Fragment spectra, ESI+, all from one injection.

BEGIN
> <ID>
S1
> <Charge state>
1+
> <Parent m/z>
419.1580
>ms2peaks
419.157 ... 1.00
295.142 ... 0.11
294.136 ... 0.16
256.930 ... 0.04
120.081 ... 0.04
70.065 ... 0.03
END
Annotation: Best ion formula, uncertain: C22H24N2NaO5+. (p = 0.84). It comes off at 2.1 min.
Peak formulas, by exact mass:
- 419.157 precursor
- 295.142 C16H20N2NaO2+ (C6H4O3 lost)
- 294.136 C18H18N2O2+•
- 120.081 C8H10N+
- 70.065 C4H8N+

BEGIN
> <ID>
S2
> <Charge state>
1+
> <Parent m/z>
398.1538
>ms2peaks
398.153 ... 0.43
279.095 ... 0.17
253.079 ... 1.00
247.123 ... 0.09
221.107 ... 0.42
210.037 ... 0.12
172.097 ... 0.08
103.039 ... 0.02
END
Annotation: [M+H]+ of C21H23N3O3S, probably O=C(O)COCCN1CCN(C2=Nc3ccccc3Sc3ccccc32)CC1. Likely class: Benzothiazepines. (p = 0.75). It comes off at 2.0 min.
Possible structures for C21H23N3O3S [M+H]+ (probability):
- O=C(O)COCCN1CCN(C2=Nc3ccccc3Sc3ccccc32)CC1: 0.75
- none of these: 0.25
Peak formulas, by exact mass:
- 398.153 precursor
- 279.095 C17H15N2S+ (C4H9NO3 lost)
- 253.079 C15H13N2S+ (C6H11NO3 lost)
- 247.123 C17H15N2+ (C4H9NO3S lost)
- 221.107 C15H13N2+ (C6H11NO3S lost)
- 210.037 C13H8NS+ (*C1=Nc2ccccc2Sc2ccccc21)
- 172.097 C8H14NO3+

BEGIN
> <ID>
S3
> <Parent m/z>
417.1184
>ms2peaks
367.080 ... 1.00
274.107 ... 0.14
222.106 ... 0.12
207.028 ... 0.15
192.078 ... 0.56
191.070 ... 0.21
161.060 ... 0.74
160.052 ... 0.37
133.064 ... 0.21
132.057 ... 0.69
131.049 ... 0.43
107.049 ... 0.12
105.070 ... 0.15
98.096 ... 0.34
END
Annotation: [M+H]+ of C21H20O9; a weak lead is Cleomiscosin C, COc1cc(C2Oc3c(OC)cc4ccc(=O)oc4c3OC2CO)cc(OC)c1O or something close to it. Likely class: Coumarinolignans. (p = 0.52). It comes off at 2.3 min.
Possible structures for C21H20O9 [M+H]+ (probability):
- Cleomiscosin C, COc1cc(C2Oc3c(OC)cc4ccc(=O)oc4c3OC2CO)cc(OC)c1O: 0.43
- Clemiscosin D, COc1cc(C2Oc3c(c(OC)cc4ccc(=O)oc34)OC2CO)cc(OC)c1O: 0.20
- COc1cc2ccc(=O)oc2c2c1OC(CO)C(c1ccc(O)c(OC)c1OC)O2: 0.03
- none of these: 0.34
Peak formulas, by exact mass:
- 367.080 C20H15O7+ (CH6O2 lost)
- 207.028 C10H7O5+
- 192.078 C11H12O3+•
- 191.070 C11H11O3+
- 161.060 C10H9O2+
- 160.052 C10H8O2+•
- 133.064 C9H9O+
- 132.057 C9H8O+•
- 131.049 C9H7O+
- 107.049 C7H7O+
- 105.070 C8H9+

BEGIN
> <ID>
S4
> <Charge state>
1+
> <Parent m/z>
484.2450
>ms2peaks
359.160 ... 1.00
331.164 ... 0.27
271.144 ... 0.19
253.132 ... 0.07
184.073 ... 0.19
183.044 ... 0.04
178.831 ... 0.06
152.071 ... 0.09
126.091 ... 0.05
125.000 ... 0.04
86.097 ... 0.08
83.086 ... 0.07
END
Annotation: Best ion formula, uncertain: C26H34N3O6+. (p = 0.74). It comes off at 2.5 min.
Peak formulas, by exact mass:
- 359.160 C19H23N2O5+ (C7H11NO lost)
- 331.164 C18H23N2O4+ (C8H11NO2 lost)
- 271.144 C16H19N2O2+
- 184.073 C9H12O4+•
- 183.044 C12H7O2+
- 152.071 C8H10NO2+
- 126.091 C7H12NO+
- 86.097 C5H12N+
- 83.086 C6H11+

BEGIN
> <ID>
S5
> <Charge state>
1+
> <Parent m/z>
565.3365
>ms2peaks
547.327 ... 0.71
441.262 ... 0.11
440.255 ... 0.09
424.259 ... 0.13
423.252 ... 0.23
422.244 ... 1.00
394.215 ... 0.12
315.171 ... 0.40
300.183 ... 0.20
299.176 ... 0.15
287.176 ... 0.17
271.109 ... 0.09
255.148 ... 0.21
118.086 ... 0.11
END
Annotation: Tentative formulas, best first: C30H46N4NaO5+ (score 0.16, explains 90%). Precursor loses H2O to 547.327. Small ions: 118.086 C5H12NO2+. It comes off at 2.5 min.

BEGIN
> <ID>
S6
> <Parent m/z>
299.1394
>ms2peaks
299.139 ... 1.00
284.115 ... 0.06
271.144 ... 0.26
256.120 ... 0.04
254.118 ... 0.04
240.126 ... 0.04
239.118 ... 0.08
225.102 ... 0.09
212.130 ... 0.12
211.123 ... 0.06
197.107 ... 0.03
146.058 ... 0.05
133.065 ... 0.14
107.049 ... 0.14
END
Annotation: Best ion formula, uncertain: C17H19N2O3+. This scan alone may not settle the call. (p = 0.72). It comes off at 2.8 min.
Peak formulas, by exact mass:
- 299.139 precursor
- 284.115 C16H16N2O3+•
- 271.144 C16H19N2O2+ (CO lost)
- 254.118 C16H16NO2+ (CH3NO lost)
- 240.126 C15H16N2O+•
- 239.118 C15H15N2O+ (C2H4O2 lost)
- 225.102 C14H13N2O+ (C3H6O2 lost)
- 212.130 C14H16N2+•
- 211.123 C14H15N2+ (C3H4O3 lost)
- 197.107 C13H13N2+ (C4H6O3 lost)
- 133.065 C9H9O+ (C8H10N2O2 lost)
- 107.049 C7H7O+ (C10H12N2O2 lost)

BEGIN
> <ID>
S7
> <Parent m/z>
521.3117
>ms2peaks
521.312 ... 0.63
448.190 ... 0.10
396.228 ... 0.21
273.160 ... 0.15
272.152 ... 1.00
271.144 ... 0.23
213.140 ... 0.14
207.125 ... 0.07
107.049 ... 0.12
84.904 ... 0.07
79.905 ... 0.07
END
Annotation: Tentative formulas, best first: C26H47N2NaO5P+ (score 0.37, explains 80%). Small ions: 107.049 C7H7O+. It comes off at 2.3 min.

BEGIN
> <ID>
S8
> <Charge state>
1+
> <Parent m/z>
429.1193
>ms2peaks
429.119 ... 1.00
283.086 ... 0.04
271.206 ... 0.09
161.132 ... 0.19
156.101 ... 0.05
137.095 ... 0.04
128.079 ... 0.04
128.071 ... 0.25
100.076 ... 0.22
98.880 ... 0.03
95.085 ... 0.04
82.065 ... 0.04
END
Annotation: [M+Na]+ of C20H23ClN2O5, probably Amlodipine metabolite M9, CCOC(=O)c1c(COCCN)nc(C)c(C(=O)OC)c1-c1ccccc1Cl. Likely class: Pyridines and derivatives. This ion alone may not settle the call. (p = 0.82). It comes off at 2.4 min.
Peak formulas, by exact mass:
- 429.119 precursor
- 161.132 C12H17+
- 156.101 C8H14NO2+
- 137.095 C9H13O+
- 128.071 C6H10NO2+
- 100.076 C5H10NO+
- 95.085 C7H11+
- 82.065 C5H8N+

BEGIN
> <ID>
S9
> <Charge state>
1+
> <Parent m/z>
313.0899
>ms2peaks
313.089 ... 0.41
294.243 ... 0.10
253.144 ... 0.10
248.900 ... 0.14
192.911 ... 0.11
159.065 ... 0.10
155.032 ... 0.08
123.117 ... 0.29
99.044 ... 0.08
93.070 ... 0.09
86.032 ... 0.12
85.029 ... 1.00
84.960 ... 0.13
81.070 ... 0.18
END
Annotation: Likely formula C12H18O8 ([M+Na]+, ion C12H18NaO8+). (p = 0.78). It comes off at 2.1 min.
Peak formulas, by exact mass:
- 313.089 precursor
- 159.065 C7H11O4+ (C5H7NaO4 lost)
- 155.032 C5H8NaO4+ (C7H10O4 lost)
- 123.117 C9H15+ (C3H3NaO8 lost)
- 99.044 C5H7O2+
- 93.070 C7H9+
- 85.029 C4H5O2+
- 81.070 C6H9+

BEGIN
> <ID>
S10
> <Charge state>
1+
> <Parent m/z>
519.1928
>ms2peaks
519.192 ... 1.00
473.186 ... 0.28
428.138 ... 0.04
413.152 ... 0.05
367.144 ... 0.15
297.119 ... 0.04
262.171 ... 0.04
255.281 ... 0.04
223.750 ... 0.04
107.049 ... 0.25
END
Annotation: Tentative formulas, best first: C27H32N2NaO5S+ (score 0.11, explains 85%). Precursor loses CH2O2 to 473.186. Small ions: 107.049 C7H7O+. It comes off at 2.4 min.

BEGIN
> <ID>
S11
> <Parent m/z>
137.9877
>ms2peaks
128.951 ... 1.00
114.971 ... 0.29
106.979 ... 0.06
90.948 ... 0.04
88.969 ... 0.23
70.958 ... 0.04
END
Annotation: Likely inorganic or metal-containing ion. (p = 0.80). It comes off at 2.2 min.

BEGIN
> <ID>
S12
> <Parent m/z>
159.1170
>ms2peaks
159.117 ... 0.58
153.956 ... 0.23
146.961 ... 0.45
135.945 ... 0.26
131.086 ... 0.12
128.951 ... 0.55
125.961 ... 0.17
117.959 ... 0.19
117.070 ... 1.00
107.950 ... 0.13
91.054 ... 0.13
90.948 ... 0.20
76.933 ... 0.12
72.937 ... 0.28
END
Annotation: The ion is C12H15+. May be an in-source fragment. Much of the strong signal is not assigned to this ion. It comes off at 2.2 min.

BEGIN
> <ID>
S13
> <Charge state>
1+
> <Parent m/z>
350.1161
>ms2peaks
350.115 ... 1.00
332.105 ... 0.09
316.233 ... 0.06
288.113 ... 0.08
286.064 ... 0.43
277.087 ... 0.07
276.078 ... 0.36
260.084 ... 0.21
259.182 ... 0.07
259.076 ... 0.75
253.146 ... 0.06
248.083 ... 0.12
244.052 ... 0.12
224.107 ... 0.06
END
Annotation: Tentative formulas, best first: C17H21NO5P+ (score 0.77, explains 87%); C18H21ClNO4+ (score 0.20, explains 87%). If right, neutral C17H20NO5P, [M+H]+. Under C17H21NO5P+: main product ions: 332.105 C17H19NO4P+, 286.064 C15H13NO3P+, 276.078 C14H15NO3P+, 224.107 C15H14NO+. Precursor loses H2O to 332.105. It comes off at 2.4 min.

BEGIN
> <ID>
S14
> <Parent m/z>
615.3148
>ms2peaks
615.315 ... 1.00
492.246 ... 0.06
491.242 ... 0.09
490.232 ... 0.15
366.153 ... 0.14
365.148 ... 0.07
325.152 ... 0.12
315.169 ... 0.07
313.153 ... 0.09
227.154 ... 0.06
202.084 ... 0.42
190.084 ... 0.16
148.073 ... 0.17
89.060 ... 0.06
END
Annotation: [M+Na]+ of C33H44N4O6; best candidate, uncertain: Urobilinogen, CCC1=C(C)C(Cc2[nH]c(Cc3[nH]c(CC4NC(=O)C(C)=C4CC)c(C)c3CCC(=O)O)c(CCC(=O)O)c2C)NC1=O. Likely class: Tetrapyrroles and derivatives. (p = 0.62). It comes off at 2.2 min.
Possible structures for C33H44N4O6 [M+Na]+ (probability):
- Urobilinogen, CCC1=C(C)C(Cc2[nH]c(Cc3[nH]c(CC4NC(=O)C(C)=C4CC)c(C)c3CCC(=O)O)c(CCC(=O)O)c2C)NC1=O: 0.62
- CCC1=C(C)C(Cc2[nH]c(Cc3[nH]c(CC4NC(=O)C(CC)=C4C)c(C)c3CCC(=O)O)c(CCC(=O)O)c2C)NC1=O: 0.04
- none of these: 0.34
Peak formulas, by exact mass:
- 615.315 precursor
- 492.246 C26H35N3NaO5+ (C7H9NO lost)
- 366.153 C16H22N4O6+•
- 365.148 C19H22N2NaO4+
- 325.152 C17H22N2NaO3+
- 315.169 C16H24N2NaO3+
- 313.153 C16H22N2NaO3+
- 227.154 C15H19N2+
- 202.084 C10H13NNaO2+
- 190.084 C9H13NNaO2+
- 148.073 C7H11NNaO+

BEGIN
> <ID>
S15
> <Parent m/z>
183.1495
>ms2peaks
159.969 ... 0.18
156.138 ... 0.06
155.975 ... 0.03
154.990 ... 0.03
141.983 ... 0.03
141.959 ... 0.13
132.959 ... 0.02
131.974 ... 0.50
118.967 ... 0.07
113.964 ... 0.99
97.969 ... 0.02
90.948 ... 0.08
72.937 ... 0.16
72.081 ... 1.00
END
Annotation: Best ion formula, uncertain: C10H19N2O+. This spectrum alone may not be enough to confirm it. Much of the strong signal is not assigned to this ion. It comes off at 2.1 min.

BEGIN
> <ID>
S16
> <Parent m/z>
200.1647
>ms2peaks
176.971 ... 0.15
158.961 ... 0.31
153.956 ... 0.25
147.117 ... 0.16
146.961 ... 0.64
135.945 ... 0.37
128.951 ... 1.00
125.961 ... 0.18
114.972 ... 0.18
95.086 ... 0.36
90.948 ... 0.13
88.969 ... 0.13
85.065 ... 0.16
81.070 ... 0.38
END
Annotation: Best ion formula, uncertain: C11H22NO2+. This spectrum alone may not be enough to confirm it. Much of the strong signal is not assigned to this ion. It comes off at 2.3 min.

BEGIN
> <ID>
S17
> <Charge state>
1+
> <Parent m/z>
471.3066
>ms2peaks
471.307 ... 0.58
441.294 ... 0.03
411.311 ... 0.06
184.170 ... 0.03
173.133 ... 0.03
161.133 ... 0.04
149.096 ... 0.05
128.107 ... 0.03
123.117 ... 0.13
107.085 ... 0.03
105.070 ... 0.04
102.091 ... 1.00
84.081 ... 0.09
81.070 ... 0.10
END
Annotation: Tentative formulas, best first: C24H43N2O7+ (score 0.66, explains 82%). Under C24H43N2O7+: peaks explained: 149.096 C10H13O+, 123.117 C9H15+, 102.091 C5H12NO+, 84.081 C5H10N+, 81.070 C6H9+. It comes off at 2.9 min.

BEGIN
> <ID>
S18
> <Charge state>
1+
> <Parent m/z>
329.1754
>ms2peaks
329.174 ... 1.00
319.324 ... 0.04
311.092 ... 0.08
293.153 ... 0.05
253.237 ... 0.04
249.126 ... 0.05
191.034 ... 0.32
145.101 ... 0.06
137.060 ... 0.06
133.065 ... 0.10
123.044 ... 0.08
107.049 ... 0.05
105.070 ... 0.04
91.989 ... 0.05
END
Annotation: Likely formula C20H24O4 ([M+H]+, ion C20H25O4+). (p = 0.72). It comes off at 2.5 min.
Possible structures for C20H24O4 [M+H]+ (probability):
- COc1cc(CC(C)C(C)Cc2ccc3c(c2)OCO3)ccc1O: 0.23
- none of these: 0.77
Peak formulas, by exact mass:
- 329.174 precursor
- 293.153 C20H21O2+ (2 H2O lost)
- 191.034 C10H7O4+ (C10H18 lost)
- 145.101 C11H13+ (C9H12O4 lost)
- 137.060 C8H9O2+ (C12H16O2 lost)
- 133.065 C9H9O+ (C11H16O3 lost)
- 123.044 C7H7O2+
- 107.049 C7H7O+
- 105.070 C8H9+

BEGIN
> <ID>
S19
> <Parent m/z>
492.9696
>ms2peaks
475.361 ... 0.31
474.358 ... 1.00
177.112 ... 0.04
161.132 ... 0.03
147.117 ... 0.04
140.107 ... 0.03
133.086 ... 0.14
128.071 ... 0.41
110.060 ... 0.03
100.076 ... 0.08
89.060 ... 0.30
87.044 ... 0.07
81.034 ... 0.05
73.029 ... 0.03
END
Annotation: Small ions: 133.086 C6H13O3+, 128.071 C6H10NO2+, 100.076 C5H10NO+, 89.060 C4H9O2+, 87.044 C4H7O2+, 81.034 C5H5O+. It comes off at 2.0 min.

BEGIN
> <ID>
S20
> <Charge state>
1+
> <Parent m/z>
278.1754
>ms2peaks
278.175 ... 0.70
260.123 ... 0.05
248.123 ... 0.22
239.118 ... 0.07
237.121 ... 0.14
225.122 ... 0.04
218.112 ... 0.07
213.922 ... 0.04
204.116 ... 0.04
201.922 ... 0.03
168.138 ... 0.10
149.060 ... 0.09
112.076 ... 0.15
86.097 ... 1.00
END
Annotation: Tentative formulas, best first: C16H24NO3+ (score 0.48, explains 41%). Small ions: 168.138 C10H18NO+, 112.076 C6H10NO+, 86.097 C5H12N+. It comes off at 2.6 min.

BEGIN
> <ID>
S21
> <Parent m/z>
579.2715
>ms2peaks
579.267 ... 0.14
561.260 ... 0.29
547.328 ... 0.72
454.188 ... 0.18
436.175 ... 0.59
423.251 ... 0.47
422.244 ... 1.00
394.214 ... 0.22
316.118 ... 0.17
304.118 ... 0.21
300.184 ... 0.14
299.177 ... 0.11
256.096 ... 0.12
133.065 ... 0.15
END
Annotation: Precursor loses H2O to 561.260. It comes off at 2.6 min.

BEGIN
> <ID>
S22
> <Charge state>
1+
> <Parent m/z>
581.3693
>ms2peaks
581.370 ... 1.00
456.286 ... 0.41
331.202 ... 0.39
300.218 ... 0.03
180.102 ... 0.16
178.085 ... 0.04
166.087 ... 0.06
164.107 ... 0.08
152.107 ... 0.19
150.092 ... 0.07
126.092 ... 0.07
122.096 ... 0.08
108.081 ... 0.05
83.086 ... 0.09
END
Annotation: Best ion formula, uncertain: C33H49N4O5+. (p = 0.51). It comes off at 2.3 min.
Peak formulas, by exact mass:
- 581.370 precursor
- 456.286 C26H38N3O4+ (C7H11NO lost)
- 331.202 C19H27N2O3+
- 180.102 C10H14NO2+
- 166.087 C9H12NO2+
- 164.107 C10H14NO+
- 152.107 C9H14NO+
- 150.092 C9H12NO+
- 126.092 C7H12NO+
- 122.096 C8H12N+
- 108.081 C7H10N+
- 83.086 C6H11+

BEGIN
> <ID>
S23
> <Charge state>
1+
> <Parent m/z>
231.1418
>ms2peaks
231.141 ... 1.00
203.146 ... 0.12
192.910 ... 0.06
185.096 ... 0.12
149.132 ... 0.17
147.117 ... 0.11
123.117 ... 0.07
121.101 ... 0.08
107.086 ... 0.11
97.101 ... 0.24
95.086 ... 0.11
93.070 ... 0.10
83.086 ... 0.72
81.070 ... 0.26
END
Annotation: Tentative formulas, best first: C12H23O2S+ (score 0.89, explains 90%). Under C12H23O2S+: fragments: 203.146 C11H23OS+, 149.132 C11H17+, 147.117 C11H15+, 123.117 C9H15+, 121.101 C9H13+, 107.086 C8H11+, 97.101 C7H13+, 95.086 C7H11+, 93.070 C7H9+, 83.086 C6H11+, 81.070 C6H9+. Precursor loses CO to 203.146. It comes off at 2.4 min.

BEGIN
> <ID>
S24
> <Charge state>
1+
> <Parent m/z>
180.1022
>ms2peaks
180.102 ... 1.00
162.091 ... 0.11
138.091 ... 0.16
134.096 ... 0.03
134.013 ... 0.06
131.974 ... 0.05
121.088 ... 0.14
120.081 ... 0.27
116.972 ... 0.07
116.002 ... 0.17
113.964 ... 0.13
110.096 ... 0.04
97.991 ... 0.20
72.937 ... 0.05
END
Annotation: Best ion formula, uncertain: C10H14NO2+. It comes off at 2.6 min.

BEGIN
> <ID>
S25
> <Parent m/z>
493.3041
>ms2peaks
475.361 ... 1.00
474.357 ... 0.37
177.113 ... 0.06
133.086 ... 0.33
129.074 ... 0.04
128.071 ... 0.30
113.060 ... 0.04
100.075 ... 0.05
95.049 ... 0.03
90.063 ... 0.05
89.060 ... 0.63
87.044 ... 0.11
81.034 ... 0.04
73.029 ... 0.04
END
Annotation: Small ions: 133.086 C6H13O3+, 128.071 C6H10NO2+, 100.075 C5H10NO+, 89.060 C4H9O2+, 87.044 C4H7O2+. It comes off at 2.0 min.

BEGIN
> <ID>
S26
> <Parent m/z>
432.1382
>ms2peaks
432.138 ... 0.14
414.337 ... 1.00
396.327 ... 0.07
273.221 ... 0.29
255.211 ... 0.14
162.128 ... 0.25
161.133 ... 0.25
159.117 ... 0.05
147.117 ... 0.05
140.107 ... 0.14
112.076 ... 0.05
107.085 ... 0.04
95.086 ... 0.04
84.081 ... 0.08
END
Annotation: Small ions: 162.128 C11H16N+, 161.133 C12H17+, 159.117 C12H15+, 147.117 C11H15+, 140.107 C8H14NO+, 84.081 C5H10N+. It comes off at 2.7 min.

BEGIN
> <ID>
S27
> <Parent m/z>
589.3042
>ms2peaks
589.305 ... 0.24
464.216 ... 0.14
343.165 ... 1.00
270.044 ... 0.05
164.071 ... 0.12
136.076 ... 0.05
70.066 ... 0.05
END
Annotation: [M+H]+ of C33H40N4O6; best candidate, uncertain: C=CC1=C(C)C(CC2=NC(=Cc3[nH]c(CC4NC(=O)C(C)=C4CC)c(C)c3CCC(=O)O)C(CCC(=O)O)=C2C)NC1=O. Likely class: Tetrapyrroles and derivatives. (p = 0.61). It comes off at 2.3 min.
Possible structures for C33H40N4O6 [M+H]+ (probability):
- C=CC1=C(C)C(CC2=NC(=Cc3[nH]c(CC4NC(=O)C(C)=C4CC)c(C)c3CCC(=O)O)C(CCC(=O)O)=C2C)NC1=O: 0.61
- none of these: 0.39
Peak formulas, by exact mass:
- 589.305 precursor
- 343.165 C19H23N2O4+
- 164.071 C9H10NO2+
- 136.076 C8H10NO+
- 70.066 C4H8N+

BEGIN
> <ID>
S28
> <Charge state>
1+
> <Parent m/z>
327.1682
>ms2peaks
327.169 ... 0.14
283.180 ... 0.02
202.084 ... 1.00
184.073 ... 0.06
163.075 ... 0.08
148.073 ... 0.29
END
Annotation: Best ion formula, uncertain: C17H24N2NaO3+. (p = 0.69). It comes off at 2.1 min.
Peak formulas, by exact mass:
- 327.169 precursor
- 202.084 C10H13NNaO2+ (C7H11NO lost)
- 184.073 C10H11NNaO+ (C7H13NO2 lost)
- 163.075 C10H11O2+ (C7H13N2NaO lost)
- 148.073 C7H11NNaO+ (C10H13NO2 lost)

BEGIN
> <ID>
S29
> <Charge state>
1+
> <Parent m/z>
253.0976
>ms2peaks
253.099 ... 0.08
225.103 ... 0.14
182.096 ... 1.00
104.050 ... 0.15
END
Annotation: [M+H]+ of C15H12N2O2; probably phenytoin, O=C1NC(=O)C(c2ccccc2)(c2ccccc2)N1 or a near isomer. Likely class: Azolidines. (p = 0.76). It comes off at 2.6 min.
Possible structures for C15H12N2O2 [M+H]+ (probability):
- phenytoin, O=C1NC(=O)C(c2ccccc2)(c2ccccc2)N1: 0.49
- 5-imino-4,4-diphenyl-1,3-oxazolidin-2-one, N=C1OC(=O)NC1(c1ccccc1)c1ccccc1: 0.07
- 5,5-diphenylpyrazolidine-3,4-dione, O=C1NNC(c2ccccc2)(c2ccccc2)C1=O: 0.06
- 6,6-diphenyl-4H-1,3,4-oxadiazin-5-one, O=C1NN=COC1(c1ccccc1)c1ccccc1: 0.04
- none of these: 0.34
Peak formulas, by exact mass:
- 253.099 precursor
- 225.103 C14H13N2O+ (CO lost)
- 182.096 C13H12N+ (C2HNO2 lost)
- 104.050 C7H6N+ (C8H7NO2 lost)

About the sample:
The study covers: Homo sapiens, Solanum lycopersicum
Instrument: Q Exactive
Material: mixture of extracts
Method: C18-RTshift chromatography, positive mode, Q Exactive
Group: mixture percent fecal 1_fecal 2_tomato_serum: 0_25_0_75
Extract: 70/30 methanol/water, SPE
Title: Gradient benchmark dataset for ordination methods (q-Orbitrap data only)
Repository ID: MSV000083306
